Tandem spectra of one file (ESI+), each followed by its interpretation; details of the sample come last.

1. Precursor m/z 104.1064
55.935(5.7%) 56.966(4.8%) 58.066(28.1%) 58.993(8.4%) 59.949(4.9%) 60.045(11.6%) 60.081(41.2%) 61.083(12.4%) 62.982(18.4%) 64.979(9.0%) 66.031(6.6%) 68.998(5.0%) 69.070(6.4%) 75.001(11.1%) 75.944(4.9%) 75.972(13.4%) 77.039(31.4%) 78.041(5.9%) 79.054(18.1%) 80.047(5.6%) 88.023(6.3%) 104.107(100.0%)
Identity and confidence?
Tentative composition C5H14NO+. RT 3.7 min.

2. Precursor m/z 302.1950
67.057(2.1%) 72.082(1.5%) 81.070(2.8%) 84.080(2.1%) 85.065(11.8%)[C5H9O+] 99.043(1.9%) 102.055(1.2%) 123.117(4.5%)[C9H15+ (C6H13NO5 lost)] 128.110(1.7%) 129.099(1.6%) 145.049(8.8%)[C6H9O4+ (*CCOC(=O)CCC(=O)O)] 162.076(42.9%)[C6H12NO4+ (C9H16O lost)] 163.082(3.5%) 193.097(1.9%) 199.991(1.7%) 202.072(1.4%) 202.107(100.0%)[C9H16NO4+ (C6H12O lost)] 203.108(13.9%) 213.061(1.2%) 228.126(1.3%) 246.133(6.6%)[C11H20NO5+ (C4H8 lost)] 302.195(88.6%)[C15H28NO5+ (precursor)]
What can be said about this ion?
[M+H]+ of C15H27NO5, probably CC1(C)CC(O)CC(C)(C)N1CCOC(=O)CCC(=O)O. Confidence 0.72. RT 3.7 min.
Chance of each structure for C15H27NO5 [M+H]+: CC1(C)CC(O)CC(C)(C)N1CCOC(=O)CCC(=O)O 0.72; none of these 0.28

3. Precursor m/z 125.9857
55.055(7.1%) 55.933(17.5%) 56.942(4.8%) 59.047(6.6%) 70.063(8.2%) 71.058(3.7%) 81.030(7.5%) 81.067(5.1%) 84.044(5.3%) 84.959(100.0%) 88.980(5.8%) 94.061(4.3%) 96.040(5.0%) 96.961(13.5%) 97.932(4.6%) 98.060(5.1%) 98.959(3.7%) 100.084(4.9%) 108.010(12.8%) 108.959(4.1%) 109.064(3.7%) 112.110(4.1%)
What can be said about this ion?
Likely inorganic or metal-containing ion. This scan alone may not settle the call. Confidence 0.77. RT 3.8 min.

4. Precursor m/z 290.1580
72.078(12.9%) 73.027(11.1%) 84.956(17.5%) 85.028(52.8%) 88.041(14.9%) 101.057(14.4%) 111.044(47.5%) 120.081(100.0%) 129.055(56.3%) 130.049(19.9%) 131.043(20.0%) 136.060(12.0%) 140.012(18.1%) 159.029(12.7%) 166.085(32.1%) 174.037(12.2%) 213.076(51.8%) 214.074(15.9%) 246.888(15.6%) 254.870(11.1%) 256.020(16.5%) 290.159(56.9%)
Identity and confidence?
Small ions: 130.049 C5H8NO3+, 120.081 C8H10N+, 73.027 C3H5O2+. Tentative formulas, best first: C13H24NO6+ 0.46. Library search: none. RT 3.8 min.

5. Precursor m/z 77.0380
50.013(6.5%) 51.022(47.4%)[C4H3+ (C2H2 lost)] 51.996(1.3%) 52.030(8.2%) 53.039(1.8%) 62.970(0.6%) 75.023(4.1%) 77.039(100.0%)[C6H5+ (precursor)]
Which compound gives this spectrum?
Tentative composition C6H5+. Confidence 0.67. RT 3.9 min.
Chance of each structure for C6H6O [M+H-H2O]+: Phenol, Oc1ccccc1 0.38; none of these 0.62

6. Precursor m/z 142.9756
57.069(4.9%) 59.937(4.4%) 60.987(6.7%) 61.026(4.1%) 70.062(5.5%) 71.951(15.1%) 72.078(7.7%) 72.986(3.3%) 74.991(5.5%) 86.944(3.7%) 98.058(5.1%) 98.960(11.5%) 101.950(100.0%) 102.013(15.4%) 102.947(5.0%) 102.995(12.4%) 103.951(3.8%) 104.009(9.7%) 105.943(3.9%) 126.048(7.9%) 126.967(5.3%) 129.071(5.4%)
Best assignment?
Likely inorganic or metal-containing ion. Confidence 0.80. RT 4.2 min.

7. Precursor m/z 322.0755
84.045(26.0%)[C4H6NO+] 85.029(24.4%)[C4H5O2+] 97.029(43.8%)[C5H5O2+] 102.055(28.7%)[C4H8NO2+] 123.111(9.2%) 130.049(39.4%)[C5H8NO3+ (C6H8O7 lost)] 131.053(10.8%) 136.062(12.6%) 152.033(8.7%)[C7H6NO3+ (C4H10O7 lost)] 154.966(12.3%) 156.027(25.2%) 162.016(11.6%) 174.036(25.0%) 175.042(12.9%) 194.045(49.0%)[C9H8NO4+ (C2H8O6 lost)] 195.041(12.1%) 200.040(10.9%)[C4H10NO8+ (C7H6O2 lost)] 212.054(100.0%)[C9H10NO5+ (C2H6O5 lost)] 222.040(17.2%)[C10H8NO5+ (CH8O5 lost)] 240.051(30.8%)[C10H10NO6+ (CH6O4 lost)] 258.063(12.2%) 267.098(12.0%)
Best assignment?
Tentative composition C11H16NO10+. Confidence 0.57. RT 4.2 min.
Chance of each structure for C11H15NO10 [M+H]+: NC(CCC(=O)OC(=O)CC(O)(CC(=O)O)C(=O)O)C(=O)O 0.10; NC(CCC(=O)OC(CC(=O)O)(CC(=O)O)C(=O)O)C(=O)O 0.07; NC(CCC(=O)O)C(=O)OC(CC(=O)O)(CC(=O)O)C(=O)O 0.07; NC(CCC(=O)O)C(=O)OC(=O)CC(O)(CC(=O)O)C(=O)O 0.07; none of these 0.69

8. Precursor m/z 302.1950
57.071(1.0%) 62.060(11.0%)[C2H8NO+] 81.069(3.0%) 102.091(100.0%)[C5H12NO+] 103.095(6.3%) 123.116(28.8%)[C9H15+ (C6H13NO5 lost)] 124.121(2.6%) 128.108(5.0%)[C7H14NO+ (C8H14O4 lost)] 184.168(1.2%) 241.141(1.2%) 302.195(37.6%)[C15H28NO5+ (precursor)]
Identity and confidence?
[M+H]+ of C15H27NO5; best candidate, uncertain: CC1(C)CC(OC(=O)CCC(=O)O)CC(C)(C)N1CCO. Confidence 0.65. RT 4.3 min.
Chance of each structure for C15H27NO5 [M+H]+: CC1(C)CC(OC(=O)CCC(=O)O)CC(C)(C)N1CCO 0.65; CC1(C)CC(O)CC(C)(C)N1CCOC(=O)CCC(=O)O 0.05; CCON1C(C)(C)CC(OC(=O)CCC(=O)O)CC1(C)C 0.04; CC(O)N1C(C)(C)CC(OC(=O)CCC(=O)O)CC1(C)C 0.03; none of these 0.23

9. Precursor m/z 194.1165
58.065(65.8%)[C3H8N+ (C8H8O2 lost)] 59.071(11.1%) 74.095(21.7%)[C4H12N+ (C7H4O2 lost)] 89.060(33.7%) 101.057(13.1%) 101.946(7.3%) 107.051(12.6%) 119.083(8.6%) 130.052(5.7%) 135.044(74.5%)[C8H7O2+ (C3H9N lost)] 136.049(17.8%) 137.046(8.1%) 149.060(7.2%)[C9H9O2+ (C2H7N lost)] 150.092(6.7%)[C9H12NO+ (C2H4O lost)] 163.085(6.6%) 166.080(7.2%) 176.124(6.1%) 178.092(10.3%) 178.118(9.5%) 179.102(9.6%) 180.067(6.3%) 194.117(100.0%)[C11H16NO2+ (precursor)]
Identity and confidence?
Ion C11H16NO2+, likely [M+H]+ of C11H15NO2; structure open. Confidence 0.81. RT 4.3 min.

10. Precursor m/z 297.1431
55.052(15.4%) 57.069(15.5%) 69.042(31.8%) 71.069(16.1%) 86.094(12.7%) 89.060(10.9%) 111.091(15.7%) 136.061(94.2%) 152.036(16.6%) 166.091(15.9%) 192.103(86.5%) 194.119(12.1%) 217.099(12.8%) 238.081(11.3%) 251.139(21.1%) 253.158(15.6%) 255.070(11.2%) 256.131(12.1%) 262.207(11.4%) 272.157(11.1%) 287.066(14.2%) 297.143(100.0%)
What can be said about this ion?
Precursor loses CH2O2 to 251.139. Small ions: 111.091 C6H11N2+, 89.060 C4H9O2+, 57.069 C4H9+. No confident formula. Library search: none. RT 4.4 min.

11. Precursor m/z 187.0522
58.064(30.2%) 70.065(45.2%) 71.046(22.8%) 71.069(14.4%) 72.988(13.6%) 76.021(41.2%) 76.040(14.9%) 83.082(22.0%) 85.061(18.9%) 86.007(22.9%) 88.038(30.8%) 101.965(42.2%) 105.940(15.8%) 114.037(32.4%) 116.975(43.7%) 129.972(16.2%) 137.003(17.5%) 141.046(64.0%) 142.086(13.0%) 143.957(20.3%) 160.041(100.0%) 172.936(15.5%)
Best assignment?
Precursor loses HCN to 160.041. Small ions: 88.038 C3H6NO2+, 70.065 C4H8N+. No confident formula. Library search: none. RT 4.4 min.

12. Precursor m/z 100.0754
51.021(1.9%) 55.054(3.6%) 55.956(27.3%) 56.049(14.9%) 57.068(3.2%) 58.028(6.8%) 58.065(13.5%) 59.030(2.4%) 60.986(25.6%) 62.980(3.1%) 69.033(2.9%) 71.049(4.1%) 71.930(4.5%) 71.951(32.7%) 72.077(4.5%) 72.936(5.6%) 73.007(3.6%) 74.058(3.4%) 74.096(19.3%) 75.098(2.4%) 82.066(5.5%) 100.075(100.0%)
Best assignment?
Ion C5H10NO+, likely [M+H]+ of C5H9NO; structure open. RT 4.5 min.

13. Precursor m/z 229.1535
60.081(16.5%)[C3H10N+ (C8H11NO3 lost)] 61.046(3.9%) 70.065(22.7%)[C4H8N+ (C7H13NO3 lost)] 71.043(6.8%) 82.053(3.9%) 84.958(13.1%) 85.028(100.0%)[C4H5O2+ (C7H16N2O lost)] 86.095(10.2%)[C5H12N+ (C6H9NO3 lost)] 91.055(4.7%)[C7H7+ (C4H14N2O3 lost)] 101.950(3.7%) 116.069(8.6%)[C5H10NO2+ (C6H11NO lost)] 119.050(5.2%)[C8H7O+ (C3H14N2O2 lost)] 121.050(5.0%) 132.955(7.7%) 141.008(11.1%) 148.047(5.7%) 148.073(4.5%) 172.933(9.4%) 173.081(12.5%) 179.070(6.6%) 189.044(4.5%) 190.948(5.8%)
Which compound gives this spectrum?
Tentative composition C11H21N2O3+. Confidence 0.55. RT 4.7 min.

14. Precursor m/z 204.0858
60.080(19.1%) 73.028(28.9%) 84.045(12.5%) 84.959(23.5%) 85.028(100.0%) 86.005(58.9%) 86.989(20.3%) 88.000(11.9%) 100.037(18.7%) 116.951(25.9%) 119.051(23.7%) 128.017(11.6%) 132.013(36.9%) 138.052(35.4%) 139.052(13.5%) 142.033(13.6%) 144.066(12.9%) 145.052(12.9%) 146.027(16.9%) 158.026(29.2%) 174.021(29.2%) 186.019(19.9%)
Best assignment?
Tentative composition C8H14NO5+. Much of the strong signal is not assigned to this ion. RT 4.9 min.

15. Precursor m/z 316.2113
57.069(4.3%)[C4H9+] 84.081(2.9%) 85.063(2.6%) 102.091(1.1%) 115.039(2.6%) 123.117(4.3%)[C9H15+ (C7H15NO5 lost)] 128.108(1.5%) 144.067(1.6%) 159.065(11.9%)[C7H11O4+ (C9H19NO lost)] 176.092(27.4%)[C7H14NO4+ (C9H16O lost)] 177.095(2.2%) 184.170(1.6%) 216.123(100.0%)[C10H18NO4+ (C6H12O lost)] 217.126(9.8%) 218.127(1.3%) 242.134(1.2%) 260.148(3.1%) 316.212(79.6%)[C16H30NO5+ (precursor)]
Best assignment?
[M+H]+ of C16H29NO5; best candidate, uncertain: COC(=O)CCC(=O)OCCN1C(C)(C)CC(O)CC1(C)C. Confidence 0.65. RT 4.9 min.
Chance of each structure for C16H29NO5 [M+H]+: COC(=O)CCC(=O)OCCN1C(C)(C)CC(O)CC1(C)C 0.65; C=C(CC(=O)OC)OOCCN1C(C)(C)CC(O)CC1(C)C 0.06; COC(=O)CCC(=O)OCCN1C(C)(C)CCC(O)C1(C)C 0.03; none of these 0.26

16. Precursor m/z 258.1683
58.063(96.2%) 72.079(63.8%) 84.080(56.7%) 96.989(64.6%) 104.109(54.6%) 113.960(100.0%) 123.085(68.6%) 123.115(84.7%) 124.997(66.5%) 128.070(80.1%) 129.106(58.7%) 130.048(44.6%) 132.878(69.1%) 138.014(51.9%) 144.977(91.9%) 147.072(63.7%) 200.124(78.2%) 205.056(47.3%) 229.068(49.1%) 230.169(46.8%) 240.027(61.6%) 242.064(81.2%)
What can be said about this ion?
Small ions: 84.080 C5H10N+, 72.079 C4H10N+. No confident formula. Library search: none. RT 4.9 min.

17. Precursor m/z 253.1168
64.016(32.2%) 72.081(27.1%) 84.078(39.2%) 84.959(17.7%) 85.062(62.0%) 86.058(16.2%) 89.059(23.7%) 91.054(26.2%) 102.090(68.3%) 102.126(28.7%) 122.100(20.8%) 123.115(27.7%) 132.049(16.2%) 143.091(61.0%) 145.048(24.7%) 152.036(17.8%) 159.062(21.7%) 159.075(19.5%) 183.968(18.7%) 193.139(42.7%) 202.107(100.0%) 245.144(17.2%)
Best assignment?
Tentative composition C12H17N2O4+. This spectrum alone may not be enough to confirm it. RT 5.0 min.

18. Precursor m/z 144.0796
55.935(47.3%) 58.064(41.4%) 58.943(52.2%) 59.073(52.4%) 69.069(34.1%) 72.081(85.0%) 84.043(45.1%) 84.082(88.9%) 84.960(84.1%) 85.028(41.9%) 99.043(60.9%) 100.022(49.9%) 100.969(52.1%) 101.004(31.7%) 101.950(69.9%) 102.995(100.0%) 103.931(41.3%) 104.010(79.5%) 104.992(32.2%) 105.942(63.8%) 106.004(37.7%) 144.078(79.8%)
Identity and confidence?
Small ions: 85.028 C4H5O2+. No confident formula. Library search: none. RT 5.3 min.

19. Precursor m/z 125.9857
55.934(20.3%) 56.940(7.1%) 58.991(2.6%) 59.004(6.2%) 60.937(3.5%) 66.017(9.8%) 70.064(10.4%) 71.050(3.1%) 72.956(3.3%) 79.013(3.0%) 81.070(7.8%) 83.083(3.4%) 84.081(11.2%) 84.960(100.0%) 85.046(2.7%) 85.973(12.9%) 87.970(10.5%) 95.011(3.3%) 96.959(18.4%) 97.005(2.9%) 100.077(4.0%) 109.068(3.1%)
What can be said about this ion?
Likely inorganic or metal-containing ion. Confidence 0.80. RT 5.6 min.

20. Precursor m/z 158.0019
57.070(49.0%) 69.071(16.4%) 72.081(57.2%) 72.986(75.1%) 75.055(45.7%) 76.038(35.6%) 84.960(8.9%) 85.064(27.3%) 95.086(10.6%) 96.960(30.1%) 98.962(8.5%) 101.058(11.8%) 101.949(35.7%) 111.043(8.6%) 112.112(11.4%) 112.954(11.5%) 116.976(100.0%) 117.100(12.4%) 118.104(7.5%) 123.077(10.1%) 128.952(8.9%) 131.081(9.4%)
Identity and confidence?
No confident formula. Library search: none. RT 5.8 min.

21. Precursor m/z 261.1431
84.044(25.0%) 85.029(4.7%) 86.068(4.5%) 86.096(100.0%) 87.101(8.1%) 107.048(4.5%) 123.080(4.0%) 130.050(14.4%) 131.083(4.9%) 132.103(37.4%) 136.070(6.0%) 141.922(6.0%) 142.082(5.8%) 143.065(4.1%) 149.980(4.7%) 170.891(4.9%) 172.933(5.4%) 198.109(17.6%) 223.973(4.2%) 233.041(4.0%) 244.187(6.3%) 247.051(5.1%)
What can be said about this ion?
Tentative formulas, best first: C11H21N2O5+ 0.78. The first would be C11H20N2O5 as [M+H]+. Assuming C11H21N2O5+: assigned ions: 132.103 C6H14NO2+, 130.050 C5H8NO3+, 107.048 C7H7O+, 86.096 C5H12N+, 85.029 C4H5O2+, 84.044 C4H6NO+. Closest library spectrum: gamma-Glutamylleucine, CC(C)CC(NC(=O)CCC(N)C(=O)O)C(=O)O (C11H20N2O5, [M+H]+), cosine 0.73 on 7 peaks; too weak to name it. RT 6.1 min.

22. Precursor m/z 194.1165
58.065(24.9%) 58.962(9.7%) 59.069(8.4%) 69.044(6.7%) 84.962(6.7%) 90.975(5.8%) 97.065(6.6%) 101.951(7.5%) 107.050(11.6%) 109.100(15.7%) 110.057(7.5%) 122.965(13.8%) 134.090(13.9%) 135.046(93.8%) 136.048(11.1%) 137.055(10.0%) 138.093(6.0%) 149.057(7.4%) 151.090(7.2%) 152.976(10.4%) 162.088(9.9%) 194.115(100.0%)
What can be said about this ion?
Small ions: 107.050 C7H7O+, 58.065 C3H8N+. No confident formula. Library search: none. RT 6.1 min.

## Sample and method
Source given for the study: Homo sapiens
MS platform: 6545 Q-TOF LC/MS
Dataset: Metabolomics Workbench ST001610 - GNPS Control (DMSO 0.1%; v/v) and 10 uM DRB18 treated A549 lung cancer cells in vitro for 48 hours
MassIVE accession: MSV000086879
